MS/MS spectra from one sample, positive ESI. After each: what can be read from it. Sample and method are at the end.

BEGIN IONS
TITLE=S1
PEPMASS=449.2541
95.050 3
149.024 11
161.120 5
163.073 9
191.070 5
195.130 8
219.079 6
254.146 8
279.229 8
283.258 9
297.184 6
299.257 5 C18H35O3+
301.725 6
307.179 10
327.213 6 C16H32NaO5+
345.219 3
351.213 8
368.194 6
369.300 100 C20H42NaO4+ (SO3 lost)
370.297 6
379.264 5
406.210 5
406.262 6
425.158 6
430.862 5
431.299 6
447.310 15
447.379 7
449.257 21 C20H42NaO7S+ (precursor)
END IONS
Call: Likely 2-[2-(2-tetradecoxyethoxy)ethoxy]ethyl hydrogen sulfate, CCCCCCCCCCCCCCOCCOCCOCCOS(=O)(=O)O or a close isomer (C20H42O7S, [M+Na]+). This scan alone may not settle the call. RT 6.9 min.
Candidates for C20H42O7S [M+Na]+, with the chance of each: 2-[2-(2-tetradecoxyethoxy)ethoxy]ethyl hydrogen sulfate, CCCCCCCCCCCCCCOCCOCCOCCOS(=O)(=O)O, p=74%; something else, p=26%

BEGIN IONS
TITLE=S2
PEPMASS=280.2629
85.101 9 C6H13+
93.071 8 C7H9+
95.085 41 C7H11+
97.101 18 C7H13+
107.083 13
109.101 22 C8H13+
111.115 8
113.095 16 C7H13O+
119.086 12 C9H11+
121.098 9
123.118 28 C9H15+
125.132 10 C9H17+
128.106 8 C7H14NO+
129.091 10
133.101 8 C10H13+
135.118 15 C10H15+
139.112 9 C9H15O+
147.118 13
149.021 9
149.133 16 C11H17+
157.118 9
167.140 18
168.135 15
179.112 12
179.172 9
180.149 8
199.177 8
205.199 10
217.196 9 C16H25+ (C2H9NO lost)
235.230 8
241.215 49
245.223 25
263.193 8
263.237 75 C18H31O+ (NH3 lost)
264.241 22
280.263 100 C18H34NO+ (precursor)
END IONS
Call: Tentatively the lipid FA 18:2 amide (C18H33NO, [M+H]+). RT 6.9 min.

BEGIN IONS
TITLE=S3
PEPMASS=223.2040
95.087 15
99.077 4
107.088 4
111.120 3
121.101 4 C9H13+
135.113 7
139.110 9
141.952 4
145.102 3
205.194 37 C15H25+ (H2O lost)
223.205 100 C15H27O+ (precursor)
END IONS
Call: Ion formula C15H27O+; adduct and structure open. This scan alone may not settle the call. RT 6.9 min.

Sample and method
Species: Homo sapiens
Mass spectrometer: maXis
Preparation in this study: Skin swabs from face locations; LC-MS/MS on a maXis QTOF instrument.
Sample metadata: material: facial skin swab; time: day 14, 84 hours after use; treatment: Colgate facial cleanser
Data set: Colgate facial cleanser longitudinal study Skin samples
